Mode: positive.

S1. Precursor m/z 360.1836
[163.0766 100.0](C10H11O2+) [105.0340 94.2](C7H5O+) [164.0788 11.6] [215.0604 9.9] [203.0642 9.6] [233.0730 8.1] [217.0742 7.8] [149.0590 7.6](C9H9O2+) [221.0763 7.0] [123.0848 6.6] [183.1018 6.4](C10H15O3+) [167.0705 6.3](C9H11O3+) [215.0226 5.9] [106.0386 5.1]
Assignment: Tentatively Di(propylene glycol) dibenzoate, CC(COCC(C)OC(=O)c1ccccc1)OC(=O)c1ccccc1 (C20H22O5, [M+NH4]+). Class: Benzene and substituted derivatives. Retention time: 1.2 min.
Chance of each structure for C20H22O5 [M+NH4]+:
- Di(propylene glycol) dibenzoate, CC(COCC(C)OC(=O)c1ccccc1)OC(=O)c1ccccc1 0.60
- 2-(2-benzoyloxypropoxy)propyl benzoate, CC(COC(=O)c1ccccc1)OCC(C)OC(=O)c1ccccc1 0.14
- 2-(1-benzoyloxypropan-2-yloxy)propyl benzoate, CC(COC(=O)c1ccccc1)OC(C)COC(=O)c1ccccc1 0.06
- 3-(3-benzoyloxypropoxy)propyl benzoate, O=C(OCCCOCCCOC(=O)c1ccccc1)c1ccccc1 0.04
- not listed 0.16

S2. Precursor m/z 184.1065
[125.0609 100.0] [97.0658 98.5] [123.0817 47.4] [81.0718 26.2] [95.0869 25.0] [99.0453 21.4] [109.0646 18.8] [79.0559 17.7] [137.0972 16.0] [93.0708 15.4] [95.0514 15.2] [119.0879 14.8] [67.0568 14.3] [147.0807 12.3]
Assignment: Best ion formula, uncertain: C10H15O3+. The selected precursor is its M+1 isotope peak. Retention time: 1.5 min.

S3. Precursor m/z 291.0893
[139.0404 100.0](C7H7O3+) [123.0451 65.4](C7H7O2+) [147.0459 26.1](C9H7O2+) [161.0614 16.8](C10H9O2+) [207.0666 13.8](C11H11O4+) [179.0727 8.3](C10H11O3+) [165.0564 7.7](C9H9O3+) [119.0493 7.4](C8H7O+) [140.0441 6.9] [124.0490 5.3] [143.0505 5.2](C10H7O+) [189.0566 4.1](C11H9O3+) [163.0402 3.9] [111.0451 3.7]
Assignment: [M+H]+ of C15H14O6, probably epicatechin, Oc1cc(O)c2c(c1)OC(c1ccc(O)c(O)c1)C(O)C2. Class: Flavonoids. Retention time: 1.6 min.
Chance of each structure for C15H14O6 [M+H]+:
- epicatechin, Oc1cc(O)c2c(c1)OC(c1ccc(O)c(O)c1)C(O)C2 0.82
- not listed 0.18

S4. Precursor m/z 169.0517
[111.0093 100.0](C5H3O3+) [141.0564 30.2](C7H9O3+) [126.0331 24.8] [68.9990 13.9](C3HO2+) [111.0461 7.6](C6H7O2+) [84.9619 6.5] [112.0142 6.0] [124.0179 5.9] [142.0598 4.6] [109.0685 4.4] [96.0218 3.6] [110.9817 3.5] [95.0517 3.2] [91.0566 2.8]
Assignment: Tentatively 2,6-Dimethoxyquinone, COC1=CC(=O)C=C(OC)C1=O (C8H8O4, [M+H]+). Class: Organooxygen compounds. Retention time: 1.7 min.
Chance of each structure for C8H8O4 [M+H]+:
- 2,6-Dimethoxyquinone, COC1=CC(=O)C=C(OC)C1=O 0.60
- 2,5-Dimethoxy-1,4-benzoquinone, COC1=CC(=O)C(OC)=CC1=O 0.14
- 4,5-dimethoxycyclohexa-3,5-diene-1,2-dione, COC1=CC(=O)C(=O)C=C1OC 0.05
- 3,5-dimethoxycyclohexa-3,5-diene-1,2-dione, COC1=CC(=O)C(=O)C(OC)=C1 0.04
- not listed 0.17

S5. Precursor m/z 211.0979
[105.0352 100.0](C7H5O+ benzoyl) [149.0616 51.5](C9H9O2+ (*CCOC(=O)c1ccccc1)) [95.0507 11.1](C6H7O+) [106.0400 7.3] [77.0403 5.9](C6H5+ phenyl) [150.0651 3.5]
Assignment: [M+H]+ of C11H14O4, probably 2-(2-Hydroxyethoxy)ethyl benzoate, O=C(OCCOCCO)c1ccccc1. Retention time: 1.7 min.
Chance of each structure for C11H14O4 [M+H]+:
- 2-(2-Hydroxyethoxy)ethyl benzoate, O=C(OCCOCCO)c1ccccc1 0.75
- not listed 0.25

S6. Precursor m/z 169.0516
[111.0095 100.0](C5H3O3+) [126.0331 35.0] [141.0551 31.1](C7H9O3+) [68.9992 12.6] [111.0452 8.2](C6H7O2+) [112.0125 7.7] [109.0667 5.0] [84.9621 5.0] [98.0368 3.8] [81.0337 3.6] [95.0517 3.5] [79.0554 3.4] [124.0173 2.7] [95.0880 2.7]
Assignment: Tentatively 2,6-Dimethoxyquinone, COC1=CC(=O)C=C(OC)C1=O (C8H8O4, [M+H]+). Retention time: 1.7 min.
Chance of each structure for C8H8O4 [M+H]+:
- 2,6-Dimethoxyquinone, COC1=CC(=O)C=C(OC)C1=O 0.60
- 2,5-Dimethoxy-1,4-benzoquinone, COC1=CC(=O)C(OC)=CC1=O 0.14
- 4,5-dimethoxycyclohexa-3,5-diene-1,2-dione, COC1=CC(=O)C(=O)C=C1OC 0.05
- 3,5-dimethoxycyclohexa-3,5-diene-1,2-dione, COC1=CC(=O)C(=O)C(OC)=C1 0.04
- not listed 0.17

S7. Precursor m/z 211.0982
[105.0354 100.0](C7H5O+ benzoyl) [149.0620 69.0] [95.0505 12.2](C6H7O+) [77.0407 10.2] [106.0391 4.0]
Assignment: [M+H]+ of C11H14O4, probably 2-(2-Hydroxyethoxy)ethyl benzoate, O=C(OCCOCCO)c1ccccc1. Class: Benzene and substituted derivatives. Retention time: 1.7 min.
Chance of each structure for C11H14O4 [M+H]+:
- 2-(2-Hydroxyethoxy)ethyl benzoate, O=C(OCCOCCO)c1ccccc1 0.75
- not listed 0.25

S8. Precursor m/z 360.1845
[163.0768 100.0](C10H11O2+) [105.0341 97.9](C7H5O+) [181.0506 63.9](C9H9O4+) [139.0395 11.0](C7H7O3+) [215.0261 8.3] [257.0747 6.8] [169.0520 5.9] [149.0619 5.5](C9H9O2+) [155.0045 5.5] [106.0410 5.5] [182.0596 5.3](C12H8NO+)
Assignment: Tentatively Di(propylene glycol) dibenzoate, CC(COCC(C)OC(=O)c1ccccc1)OC(=O)c1ccccc1 (C20H22O5, [M+NH4]+). Class: Benzene and substituted derivatives. Retention time: 1.8 min.
Chance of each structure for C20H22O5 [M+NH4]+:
- Di(propylene glycol) dibenzoate, CC(COCC(C)OC(=O)c1ccccc1)OC(=O)c1ccccc1 0.59
- 2-(2-benzoyloxypropoxy)propyl benzoate, CC(COC(=O)c1ccccc1)OCC(C)OC(=O)c1ccccc1 0.14
- 2-(1-benzoyloxypropan-2-yloxy)propyl benzoate, CC(COC(=O)c1ccccc1)OC(C)COC(=O)c1ccccc1 0.06
- 3-(3-benzoyloxypropoxy)propyl benzoate, O=C(OCCCOCCCOC(=O)c1ccccc1)c1ccccc1 0.04
- not listed 0.17

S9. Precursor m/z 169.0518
[111.0092 100.0](C5H3O3+) [141.0565 31.9](C7H9O3+) [126.0327 28.2] [68.9997 13.6] [124.0183 5.4] [112.0114 4.3] [154.0290 3.1] [81.0349 2.9] [127.0376 2.5] [84.9604 2.5] [142.0582 2.3] [96.0216 2.3] [111.0474 2.2] [98.0380 2.0]
Assignment: Tentatively 2,6-Dimethoxyquinone, COC1=CC(=O)C=C(OC)C1=O (C8H8O4, [M+H]+). Class: Organooxygen compounds. Retention time: 1.8 min.
Chance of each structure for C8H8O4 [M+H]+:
- 2,6-Dimethoxyquinone, COC1=CC(=O)C=C(OC)C1=O 0.60
- 2,5-Dimethoxy-1,4-benzoquinone, COC1=CC(=O)C(OC)=CC1=O 0.14
- 4,5-dimethoxycyclohexa-3,5-diene-1,2-dione, COC1=CC(=O)C(=O)C=C1OC 0.05
- 3,5-dimethoxycyclohexa-3,5-diene-1,2-dione, COC1=CC(=O)C(=O)C(OC)=C1 0.04
- not listed 0.17

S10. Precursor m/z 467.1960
[467.1978 100.0](C20H32N2NaO9+ precursor) [267.1232 16.3] [237.1169 8.3] [339.1183 7.6] [265.1051 7.2] [233.0812 6.7] [285.0641 6.5](C12H13O8+) [241.0413 6.1] [223.0985 5.3](C12H15O4+) [251.0929 5.3](C13H15O5+) [105.0399 5.2] [267.0844 5.0] [261.1076 4.5] [225.0631 4.5]
Assignment: Best ion formula, uncertain: C20H32N2NaO9+. This ion alone may not settle the call. Retention time: 1.9 min.

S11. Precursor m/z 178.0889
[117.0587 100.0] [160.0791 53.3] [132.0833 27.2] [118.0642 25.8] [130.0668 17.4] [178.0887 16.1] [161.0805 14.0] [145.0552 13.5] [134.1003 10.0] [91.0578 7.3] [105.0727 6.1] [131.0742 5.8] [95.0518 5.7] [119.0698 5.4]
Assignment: Neutral losses: H2O to 160.0791, CO2 to 134.1003, CH2O2 to 132.0833. Retention time: 1.9 min.

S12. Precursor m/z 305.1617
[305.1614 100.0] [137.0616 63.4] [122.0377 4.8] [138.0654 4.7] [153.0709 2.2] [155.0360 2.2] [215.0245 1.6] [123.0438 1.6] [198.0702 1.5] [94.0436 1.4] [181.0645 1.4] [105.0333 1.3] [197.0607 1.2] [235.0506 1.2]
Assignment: Candidate ion formulas, none certain: C15H21N4O3+ (score 0.34, explains 75%). Retention time: 2.1 min.

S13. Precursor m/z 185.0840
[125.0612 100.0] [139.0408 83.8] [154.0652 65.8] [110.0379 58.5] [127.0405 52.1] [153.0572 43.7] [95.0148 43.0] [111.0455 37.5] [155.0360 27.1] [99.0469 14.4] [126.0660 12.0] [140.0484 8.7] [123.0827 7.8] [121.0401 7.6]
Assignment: Neutral losses: CH4O to 153.0572, C2H6O to 139.0408. Retention time: 2.2 min.

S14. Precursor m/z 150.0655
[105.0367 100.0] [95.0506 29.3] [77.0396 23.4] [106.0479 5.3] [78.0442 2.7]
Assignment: Likely formula C7H7N3O ([M+H]+, ion C7H8N3O+). Some main peaks are unassigned, so the spectrum may be mixed. Retention time: 2.2 min.

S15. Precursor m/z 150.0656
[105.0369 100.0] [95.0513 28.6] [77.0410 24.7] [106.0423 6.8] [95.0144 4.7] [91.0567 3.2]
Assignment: Likely formula C7H7N3O ([M+H]+, ion C7H8N3O+). Some main peaks are unassigned, so the spectrum may be mixed. Retention time: 2.3 min.

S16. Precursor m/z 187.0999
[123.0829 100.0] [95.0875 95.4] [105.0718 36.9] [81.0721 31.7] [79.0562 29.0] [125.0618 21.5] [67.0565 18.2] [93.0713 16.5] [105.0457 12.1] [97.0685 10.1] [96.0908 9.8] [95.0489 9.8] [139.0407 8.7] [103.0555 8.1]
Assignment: Neutral losses: CH2O2 + H2O to 123.0829. Low-mass fragments fit 125.0618 C7H9O2+, 95.0875 C7H11+, 93.0713 C7H9+, 79.0562 C6H7+. Retention time: 2.4 min.

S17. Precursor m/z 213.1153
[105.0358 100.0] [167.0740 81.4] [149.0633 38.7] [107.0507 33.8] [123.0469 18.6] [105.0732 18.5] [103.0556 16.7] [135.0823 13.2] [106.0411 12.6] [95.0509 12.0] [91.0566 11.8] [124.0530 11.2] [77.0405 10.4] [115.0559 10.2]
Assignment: Neutral losses: C2H6O to 167.0740. Low-mass fragments fit 95.0509 C6H7O+. Retention time: 2.4 min.

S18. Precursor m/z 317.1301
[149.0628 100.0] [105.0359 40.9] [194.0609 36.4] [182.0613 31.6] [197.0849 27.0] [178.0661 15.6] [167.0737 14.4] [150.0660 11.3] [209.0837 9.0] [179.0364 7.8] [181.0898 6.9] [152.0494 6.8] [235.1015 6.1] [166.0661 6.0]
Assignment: Best ion formula, uncertain: C18H19O5+. The selected precursor is its M+2 isotope peak. Retention time: 2.5 min.

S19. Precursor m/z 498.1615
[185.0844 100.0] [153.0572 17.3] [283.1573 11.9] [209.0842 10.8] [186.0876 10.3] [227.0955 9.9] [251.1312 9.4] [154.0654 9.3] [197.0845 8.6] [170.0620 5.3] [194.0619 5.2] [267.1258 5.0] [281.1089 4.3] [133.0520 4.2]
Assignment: Candidate ion formulas, none certain: C22H28NO12+ (score 0.34, explains 100%). Retention time: 2.5 min.

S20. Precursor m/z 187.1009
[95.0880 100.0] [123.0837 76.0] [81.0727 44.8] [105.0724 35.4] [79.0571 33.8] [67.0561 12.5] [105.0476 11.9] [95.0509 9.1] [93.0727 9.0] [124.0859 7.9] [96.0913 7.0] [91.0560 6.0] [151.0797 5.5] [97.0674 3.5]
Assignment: Neutral losses: CH2O2 + H2O to 123.0837. Low-mass fragments fit 67.0561 C5H7+. Retention time: 2.6 min.

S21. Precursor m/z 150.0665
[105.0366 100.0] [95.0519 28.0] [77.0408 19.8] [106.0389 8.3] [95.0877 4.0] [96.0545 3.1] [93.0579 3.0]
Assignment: Likely formula C7H7N3O ([M+H]+, ion C7H8N3O+). Some main peaks are unassigned, so the spectrum may be mixed. Retention time: 2.8 min.

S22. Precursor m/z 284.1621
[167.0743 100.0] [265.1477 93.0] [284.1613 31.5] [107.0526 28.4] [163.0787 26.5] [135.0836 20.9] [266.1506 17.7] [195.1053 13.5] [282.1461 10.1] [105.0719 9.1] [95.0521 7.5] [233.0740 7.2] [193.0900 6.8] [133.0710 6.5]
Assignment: Candidate ion formulas, none certain: C18H22NO2+ (score 0.62, explains 52%). The first would be C18H21NO2 as [M+H]+. Retention time: 2.8 min.

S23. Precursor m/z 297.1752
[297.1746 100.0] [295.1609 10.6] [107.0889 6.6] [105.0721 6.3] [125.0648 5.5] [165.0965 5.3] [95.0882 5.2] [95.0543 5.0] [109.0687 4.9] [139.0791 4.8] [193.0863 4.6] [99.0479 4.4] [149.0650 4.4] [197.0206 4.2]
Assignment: No annotation. Retention time: 2.9 min.

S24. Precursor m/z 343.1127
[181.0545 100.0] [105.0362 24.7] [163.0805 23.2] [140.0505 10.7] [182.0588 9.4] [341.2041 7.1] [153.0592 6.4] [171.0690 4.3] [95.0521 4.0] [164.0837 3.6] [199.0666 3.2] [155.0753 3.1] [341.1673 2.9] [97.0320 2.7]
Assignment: Candidate ion formulas, none certain: C18H16FN2O4+ (score 0.39, explains 92%). Retention time: 3.1 min.

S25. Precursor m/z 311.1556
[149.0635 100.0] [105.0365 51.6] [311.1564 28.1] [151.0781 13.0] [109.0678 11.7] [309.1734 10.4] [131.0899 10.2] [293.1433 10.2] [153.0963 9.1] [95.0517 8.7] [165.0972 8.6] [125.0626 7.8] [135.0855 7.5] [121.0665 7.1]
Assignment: Neutral losses: H2O to 293.1433, C6H12O6 to 131.0899. Retention time: 3.2 min.

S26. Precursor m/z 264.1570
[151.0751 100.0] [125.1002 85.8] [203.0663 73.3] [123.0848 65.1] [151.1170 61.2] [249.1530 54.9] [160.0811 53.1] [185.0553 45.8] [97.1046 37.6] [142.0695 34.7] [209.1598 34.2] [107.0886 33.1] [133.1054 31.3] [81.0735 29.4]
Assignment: No annotation. Retention time: 3.4 min.

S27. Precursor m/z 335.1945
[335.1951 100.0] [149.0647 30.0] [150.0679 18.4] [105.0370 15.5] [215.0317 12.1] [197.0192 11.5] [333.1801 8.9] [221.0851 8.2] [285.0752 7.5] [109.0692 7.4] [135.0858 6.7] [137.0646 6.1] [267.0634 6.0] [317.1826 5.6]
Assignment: Neutral losses: H2O to 317.1826. Retention time: 3.8 min.

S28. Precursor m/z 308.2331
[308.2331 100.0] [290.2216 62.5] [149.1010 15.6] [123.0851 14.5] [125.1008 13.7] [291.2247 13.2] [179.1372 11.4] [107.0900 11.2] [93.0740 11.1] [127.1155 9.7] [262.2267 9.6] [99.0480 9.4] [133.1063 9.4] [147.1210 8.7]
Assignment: Neutral losses: H2O to 290.2216, CH2O2 to 262.2267. Candidate ion formulas, none certain: C17H30N3O2+ (score 0.37, explains 16%). Retention time: 4.3 min.

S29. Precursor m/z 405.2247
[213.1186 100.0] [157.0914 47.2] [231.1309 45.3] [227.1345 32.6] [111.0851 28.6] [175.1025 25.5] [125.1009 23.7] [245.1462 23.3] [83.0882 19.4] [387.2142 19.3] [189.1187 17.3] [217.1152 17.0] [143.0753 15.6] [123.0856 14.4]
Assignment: Best ion formula, uncertain: C21H34NaO6+. This ion alone may not settle the call. Some main peaks are unassigned, so the spectrum may be mixed. Retention time: 4.4 min.

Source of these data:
Organism: Homo sapiens
Instrument: maXis
Preparation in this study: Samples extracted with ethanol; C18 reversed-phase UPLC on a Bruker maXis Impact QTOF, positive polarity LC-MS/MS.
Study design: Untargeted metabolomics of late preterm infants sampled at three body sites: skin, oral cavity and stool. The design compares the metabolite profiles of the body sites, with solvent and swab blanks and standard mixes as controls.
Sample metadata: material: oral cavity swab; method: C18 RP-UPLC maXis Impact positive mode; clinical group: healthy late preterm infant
